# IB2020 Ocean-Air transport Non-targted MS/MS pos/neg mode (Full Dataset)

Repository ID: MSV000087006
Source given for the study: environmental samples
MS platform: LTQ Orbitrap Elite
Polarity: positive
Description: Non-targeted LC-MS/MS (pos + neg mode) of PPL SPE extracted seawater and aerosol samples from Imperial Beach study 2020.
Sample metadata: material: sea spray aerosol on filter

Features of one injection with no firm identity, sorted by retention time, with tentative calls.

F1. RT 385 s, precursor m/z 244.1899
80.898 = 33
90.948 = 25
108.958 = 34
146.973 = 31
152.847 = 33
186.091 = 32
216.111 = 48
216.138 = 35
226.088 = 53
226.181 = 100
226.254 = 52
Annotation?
Composition C13H26NO3+; not identified further. This scan alone may not settle the call.

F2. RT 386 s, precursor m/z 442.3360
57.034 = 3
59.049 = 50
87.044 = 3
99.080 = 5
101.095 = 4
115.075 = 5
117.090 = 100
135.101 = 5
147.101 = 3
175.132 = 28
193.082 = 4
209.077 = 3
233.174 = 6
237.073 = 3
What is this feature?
[M+NH4]+ of C21H44O8, probably PPG (7), CC(O)COC(C)COC(C)COC(C)COC(C)COC(C)COC(C)CO. Class: Organooxygen compounds.
Ranked candidates for C21H44O8 [M+NH4]+: PPG (7), CC(O)COC(C)COC(C)COC(C)COC(C)COC(C)COC(C)CO, p=0.83; CC(O)COCC(C)OCC(C)OCC(C)OCC(C)OCC(C)OCC(C)O, p=0.03; other, p=0.14
Peak assignments: m/z 233.174 C12H25O4+; m/z 175.132 C9H19O3+; m/z 135.101 C6H15O3+; m/z 117.090 C6H13O2+; m/z 115.075 C6H11O2+; m/z 99.080 C6H11O+; m/z 59.049 C3H7O+

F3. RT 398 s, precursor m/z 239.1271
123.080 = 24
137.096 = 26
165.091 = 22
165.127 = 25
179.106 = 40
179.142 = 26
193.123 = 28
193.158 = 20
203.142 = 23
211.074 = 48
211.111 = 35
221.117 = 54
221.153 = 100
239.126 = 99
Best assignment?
Ion C13H19O4+, likely [M+H]+ of C13H18O4; structure open.
Peak assignments: m/z 239.126 C13H19O4+ (precursor); m/z 221.117 C13H17O3+; m/z 179.106 C11H15O2+; m/z 165.127 C11H17O+; m/z 165.091 C10H13O2+; m/z 137.096 C9H13O+; m/z 123.080 C8H11O+

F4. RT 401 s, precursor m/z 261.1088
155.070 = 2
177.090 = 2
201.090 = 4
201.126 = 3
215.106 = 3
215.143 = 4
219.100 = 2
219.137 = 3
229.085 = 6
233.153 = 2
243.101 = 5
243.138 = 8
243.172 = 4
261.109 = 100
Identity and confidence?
Tentative composition C13H18NaO4+. This scan alone may not settle the call.

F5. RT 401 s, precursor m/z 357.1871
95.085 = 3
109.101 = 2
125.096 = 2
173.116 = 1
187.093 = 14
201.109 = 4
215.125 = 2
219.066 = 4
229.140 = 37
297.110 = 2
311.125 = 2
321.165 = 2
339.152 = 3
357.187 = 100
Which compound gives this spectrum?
Tentative composition C16H30NaO7+.
Peak assignments: m/z 357.187 C16H30NaO7+ (precursor); m/z 229.140 C10H22NaO4+; m/z 215.125 C9H20NaO4+; m/z 201.109 C8H18NaO4+; m/z 187.093 C7H16NaO4+; m/z 125.096 C8H13O+; m/z 109.101 C8H13+; m/z 95.085 C7H11+

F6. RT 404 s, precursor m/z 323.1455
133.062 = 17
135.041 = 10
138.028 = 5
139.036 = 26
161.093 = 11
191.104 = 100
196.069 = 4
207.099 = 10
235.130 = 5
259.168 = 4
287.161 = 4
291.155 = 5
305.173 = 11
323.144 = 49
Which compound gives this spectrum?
Ion C15H24NaO6+, likely [M+Na]+ of C15H24O6; structure open.
Peak assignments: m/z 323.144 C15H24NaO6+ (precursor); m/z 235.130 C12H20NaO3+; m/z 207.099 C10H16NaO3+; m/z 191.104 C10H16NaO2+; m/z 161.093 C9H14NaO+; m/z 139.036 C5H8NaO3+; m/z 135.041 C6H8NaO2+; m/z 133.062 C7H10NaO+

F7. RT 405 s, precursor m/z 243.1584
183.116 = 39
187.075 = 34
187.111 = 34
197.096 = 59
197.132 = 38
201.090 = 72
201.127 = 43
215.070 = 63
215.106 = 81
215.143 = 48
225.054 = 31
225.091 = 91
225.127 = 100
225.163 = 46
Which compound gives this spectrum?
Tentative composition C13H23O4+. Another ion of the same compound would help confirm this.

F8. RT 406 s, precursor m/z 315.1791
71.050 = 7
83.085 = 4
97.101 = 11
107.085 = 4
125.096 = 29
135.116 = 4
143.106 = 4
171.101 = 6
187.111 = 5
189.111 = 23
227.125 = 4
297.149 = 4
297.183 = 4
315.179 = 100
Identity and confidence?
Tentative composition C16H27O6+. Another ion of the same compound would help confirm this.
Peak assignments: m/z 315.179 C16H27O6+ (precursor); m/z 189.111 C9H17O4+; m/z 187.111 C13H15O+; m/z 171.101 C9H15O3+; m/z 143.106 C8H15O2+; m/z 135.116 C10H15+; m/z 125.096 C8H13O+; m/z 107.085 C8H11+; m/z 97.101 C7H13+; m/z 83.085 C6H11+; m/z 71.050 C4H7O+

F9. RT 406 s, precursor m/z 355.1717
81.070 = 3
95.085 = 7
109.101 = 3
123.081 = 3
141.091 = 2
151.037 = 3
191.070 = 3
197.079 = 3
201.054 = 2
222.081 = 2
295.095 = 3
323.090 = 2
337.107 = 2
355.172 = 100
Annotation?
Tentative composition C16H28NaO7+. This scan alone may not settle the call.
Peak assignments: m/z 355.172 C16H28NaO7+ (precursor); m/z 191.070 C11H11O3+; m/z 141.091 C8H13O2+; m/z 123.081 C8H11O+; m/z 109.101 C8H13+; m/z 95.085 C7H11+; m/z 81.070 C6H9+

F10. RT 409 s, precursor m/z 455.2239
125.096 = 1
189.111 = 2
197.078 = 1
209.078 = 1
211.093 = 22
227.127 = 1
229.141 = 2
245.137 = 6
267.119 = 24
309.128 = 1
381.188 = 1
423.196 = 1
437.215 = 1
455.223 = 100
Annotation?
Tentative composition C21H36NaO9+.
Peak assignments: m/z 455.223 C21H36NaO9+ (precursor); m/z 267.119 C12H20NaO5+; m/z 245.137 C12H21O5+; m/z 229.141 C10H22NaO4+; m/z 211.093 C9H16NaO4+; m/z 189.111 C9H17O4+

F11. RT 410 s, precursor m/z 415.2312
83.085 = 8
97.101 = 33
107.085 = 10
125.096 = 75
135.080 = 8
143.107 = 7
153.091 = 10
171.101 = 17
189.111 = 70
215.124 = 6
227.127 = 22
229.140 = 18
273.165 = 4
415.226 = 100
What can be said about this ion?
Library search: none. Ranked ion formulas (unconfirmed): C21H35O8+ 0.76. If right, neutral C21H34O8, [M+H]+. If C21H35O8+: main product ions: 227.127 C12H19O4+, 189.111 C9H17O4+, 171.101 C9H15O3+, 153.091 C9H13O2+, 143.107 C8H15O2+, 135.080 C9H11O+, 125.096 C8H13O+, 107.085 C8H11+, 97.101 C7H13+, 83.085 C6H11+.

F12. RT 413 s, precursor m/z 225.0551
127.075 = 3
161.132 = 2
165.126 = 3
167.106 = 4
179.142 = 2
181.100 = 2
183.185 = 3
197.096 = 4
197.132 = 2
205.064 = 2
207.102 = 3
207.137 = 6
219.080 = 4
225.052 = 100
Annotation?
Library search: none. No formula scored well.

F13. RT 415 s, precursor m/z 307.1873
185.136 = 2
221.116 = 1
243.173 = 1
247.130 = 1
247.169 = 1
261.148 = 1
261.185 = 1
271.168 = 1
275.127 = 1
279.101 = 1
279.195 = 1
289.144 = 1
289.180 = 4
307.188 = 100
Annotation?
Tentative composition C16H28NaO4+. This scan alone may not settle the call.

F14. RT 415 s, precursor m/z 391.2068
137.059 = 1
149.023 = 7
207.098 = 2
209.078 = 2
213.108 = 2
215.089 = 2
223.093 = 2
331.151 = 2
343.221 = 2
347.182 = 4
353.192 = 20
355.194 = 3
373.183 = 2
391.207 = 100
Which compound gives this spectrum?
Ion C20H32NaO6+, likely [M+Na]+ of C20H32O6; structure open. This scan alone may not settle the call.
Ranked candidates for C20H32O6 [M+Na]+: Platenolide A, CCC1CC(C)C(=O)C=CC=CCC(C)OC(=O)CC(O)C(OC)C1O, p=0.37; other, p=0.63
Peak assignments: m/z 391.207 C20H32NaO6+ (precursor); m/z 353.192 C17H30NaO6+; m/z 347.182 C18H28NaO5+; m/z 331.151 C17H24NaO5+; m/z 223.093 C10H16NaO4+; m/z 215.089 C8H16NaO5+; m/z 213.108 C9H18NaO4+; m/z 209.078 C9H14NaO4+; m/z 207.098 C10H16NaO3+; m/z 149.023 C8H5O3+; m/z 137.059 C8H9O2+

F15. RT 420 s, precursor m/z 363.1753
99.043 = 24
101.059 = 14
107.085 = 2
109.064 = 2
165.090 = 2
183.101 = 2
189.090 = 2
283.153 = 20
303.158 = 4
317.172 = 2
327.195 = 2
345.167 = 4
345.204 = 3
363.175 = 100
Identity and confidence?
Tentative composition C18H28NaO6+. This scan alone may not settle the call.
Peak assignments: m/z 363.175 C18H28NaO6+ (precursor); m/z 303.158 C18H23O4+; m/z 283.153 C15H23O5+; m/z 189.090 C12H13O2+; m/z 183.101 C10H15O3+; m/z 165.090 C10H13O2+; m/z 109.064 C7H9O+; m/z 107.085 C8H11+; m/z 101.059 C5H9O2+; m/z 99.043 C5H7O2+

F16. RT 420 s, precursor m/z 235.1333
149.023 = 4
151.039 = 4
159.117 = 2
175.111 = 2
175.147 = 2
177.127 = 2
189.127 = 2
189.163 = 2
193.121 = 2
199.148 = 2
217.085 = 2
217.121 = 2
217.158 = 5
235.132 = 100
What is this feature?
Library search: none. No formula scored well. Mass differences fit CH2O2 to 189.127, C2H4O2 to 175.111.

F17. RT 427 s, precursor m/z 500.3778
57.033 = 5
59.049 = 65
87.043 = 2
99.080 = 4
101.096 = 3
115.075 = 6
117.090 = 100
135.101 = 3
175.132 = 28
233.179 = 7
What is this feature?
[M+NH4]+ of C24H50O9, probably PPG (8), CC(O)COC(C)COC(C)COC(C)COC(C)COC(C)COC(C)COC(C)CO. Class: Organooxygen compounds.
Ranked candidates for C24H50O9 [M+NH4]+: PPG (8), CC(O)COC(C)COC(C)COC(C)COC(C)COC(C)COC(C)COC(C)CO, p=0.72; CC(O)COC(C)COC(C)COC(C)COCC(C)OCC(C)OCC(C)OCC(C)O, p=0.06; other, p=0.22
Peak assignments: m/z 175.132 C9H19O3+; m/z 117.090 C6H13O2+; m/z 115.075 C6H11O2+; m/z 99.080 C6H11O+; m/z 59.049 C3H7O+; m/z 57.033 C3H5O+

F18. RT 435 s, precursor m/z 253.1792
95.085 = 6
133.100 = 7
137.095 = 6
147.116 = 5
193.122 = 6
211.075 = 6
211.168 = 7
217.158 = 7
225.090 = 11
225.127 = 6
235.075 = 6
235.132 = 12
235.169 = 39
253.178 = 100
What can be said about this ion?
Ion C15H25O3+, likely [M+H]+ of C15H24O3; structure open.
Peak assignments: m/z 253.178 C15H25O3+ (precursor); m/z 235.169 C15H23O2+; m/z 217.158 C15H21O+; m/z 211.168 C13H23O2+; m/z 193.122 C12H17O2+; m/z 147.116 C11H15+; m/z 137.095 C9H13O+; m/z 133.100 C10H13+; m/z 95.085 C7H11+

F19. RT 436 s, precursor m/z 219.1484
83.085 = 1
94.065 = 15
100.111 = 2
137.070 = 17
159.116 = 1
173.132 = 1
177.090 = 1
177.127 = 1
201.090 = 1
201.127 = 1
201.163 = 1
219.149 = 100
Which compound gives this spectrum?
[M+H]+ of C13H18N2O, probably 1-cyclohexyl-3-phenylurea, O=C(Nc1ccccc1)NC1CCCCC1.
Ranked candidates for C13H18N2O [M+H]+: 1-cyclohexyl-3-phenylurea, O=C(Nc1ccccc1)NC1CCCCC1, p=0.75; other, p=0.25
Peak assignments: m/z 219.149 C13H19N2O+ (precursor); m/z 159.116 C12H15+; m/z 137.070 C7H9N2O+; m/z 100.111 C6H14N+; m/z 94.065 C6H8N+; m/z 83.085 C6H11+

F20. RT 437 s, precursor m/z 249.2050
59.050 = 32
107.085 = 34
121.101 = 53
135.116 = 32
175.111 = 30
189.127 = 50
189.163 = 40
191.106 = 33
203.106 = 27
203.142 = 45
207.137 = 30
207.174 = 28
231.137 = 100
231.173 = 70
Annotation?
Tentative composition C13H29O4+. The call may need more than this one scan.

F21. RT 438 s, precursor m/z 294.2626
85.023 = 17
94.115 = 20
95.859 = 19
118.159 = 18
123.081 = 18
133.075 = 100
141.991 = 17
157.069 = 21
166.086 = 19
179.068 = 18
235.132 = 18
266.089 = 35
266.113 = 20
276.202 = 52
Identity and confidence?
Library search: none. No formula scored well.

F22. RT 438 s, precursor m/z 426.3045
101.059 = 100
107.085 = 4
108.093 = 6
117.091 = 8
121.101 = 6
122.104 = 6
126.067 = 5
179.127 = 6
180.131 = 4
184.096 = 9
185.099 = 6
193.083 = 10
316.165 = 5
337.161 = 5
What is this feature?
Ion C20H44NO8+, likely [M+NH4]+ of C20H40O8; structure open. This scan alone may not settle the call.
Ranked candidates for C20H40O8 [M+NH4]+: CC(=O)OCC(C)OCC(C)OCC(C)OCC(C)OCC(C)OCC(C)O (in silico), p=0.10; CC(=O)OC(C)COC(C)COC(C)COC(C)COC(C)COC(C)CO (in silico), p=0.03; other, p=0.87
Peak assignments: m/z 184.096 C9H14NO3+; m/z 179.127 C8H19O4+; m/z 121.101 C9H13+; m/z 117.091 C6H13O2+; m/z 107.085 C8H11+; m/z 101.059 C5H9O2+

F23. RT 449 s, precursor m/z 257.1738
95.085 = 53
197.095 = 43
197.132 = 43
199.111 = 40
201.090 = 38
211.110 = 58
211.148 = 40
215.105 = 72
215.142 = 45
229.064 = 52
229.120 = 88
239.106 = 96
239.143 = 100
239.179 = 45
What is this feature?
Tentative composition C14H25O4+. The call may need more than this one scan.

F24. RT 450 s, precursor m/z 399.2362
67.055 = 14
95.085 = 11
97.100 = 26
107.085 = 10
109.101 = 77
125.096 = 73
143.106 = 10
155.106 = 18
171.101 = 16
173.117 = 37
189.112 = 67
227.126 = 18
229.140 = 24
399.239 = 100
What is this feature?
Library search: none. Ranked ion formulas (unconfirmed): C21H35O7+ 0.77. If C21H35O7+: peaks explained: 227.126 C12H19O4+, 189.112 C9H17O4+, 173.117 C9H17O3+, 171.101 C9H15O3+, 155.106 C9H15O2+, 143.106 C8H15O2+, 125.096 C8H13O+, 109.101 C8H13+, 107.085 C8H11+, 97.100 C7H13+, 95.085 C7H11+, 67.055 C5H7+.

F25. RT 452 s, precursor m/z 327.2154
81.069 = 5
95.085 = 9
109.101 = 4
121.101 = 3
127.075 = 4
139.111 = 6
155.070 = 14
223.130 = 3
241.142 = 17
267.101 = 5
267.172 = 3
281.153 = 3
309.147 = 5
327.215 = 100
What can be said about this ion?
Tentative composition C18H31O5+.
Peak assignments: m/z 327.215 C18H31O5+ (precursor); m/z 241.142 C13H21O4+; m/z 155.070 C8H11O3+; m/z 139.111 C9H15O+; m/z 127.075 C7H11O2+; m/z 121.101 C9H13+; m/z 109.101 C8H13+; m/z 95.085 C7H11+; m/z 81.069 C6H9+

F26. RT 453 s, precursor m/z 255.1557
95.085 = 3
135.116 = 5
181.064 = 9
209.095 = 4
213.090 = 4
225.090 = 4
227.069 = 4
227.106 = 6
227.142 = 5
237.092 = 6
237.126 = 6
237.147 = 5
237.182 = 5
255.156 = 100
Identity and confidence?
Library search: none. No formula scored well.

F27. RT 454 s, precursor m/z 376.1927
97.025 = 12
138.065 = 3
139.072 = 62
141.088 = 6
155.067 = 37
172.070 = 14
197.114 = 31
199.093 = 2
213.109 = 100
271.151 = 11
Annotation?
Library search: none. Ranked ion formulas (unconfirmed): C15H31NNaO8+ 0.20.

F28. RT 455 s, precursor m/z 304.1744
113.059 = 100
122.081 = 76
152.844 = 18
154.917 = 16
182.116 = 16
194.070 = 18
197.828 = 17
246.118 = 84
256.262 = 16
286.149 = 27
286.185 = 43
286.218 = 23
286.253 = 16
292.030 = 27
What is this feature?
Tentative composition C14H26NO6+. This scan alone may not settle the call.

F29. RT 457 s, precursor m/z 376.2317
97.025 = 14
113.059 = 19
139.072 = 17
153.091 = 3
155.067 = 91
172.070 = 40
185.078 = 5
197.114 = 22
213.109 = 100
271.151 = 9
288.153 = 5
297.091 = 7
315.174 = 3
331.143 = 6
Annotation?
Tentative composition C18H34NO7+. Another ion of the same compound would help confirm this. Much of the strong signal is not assigned to this ion.
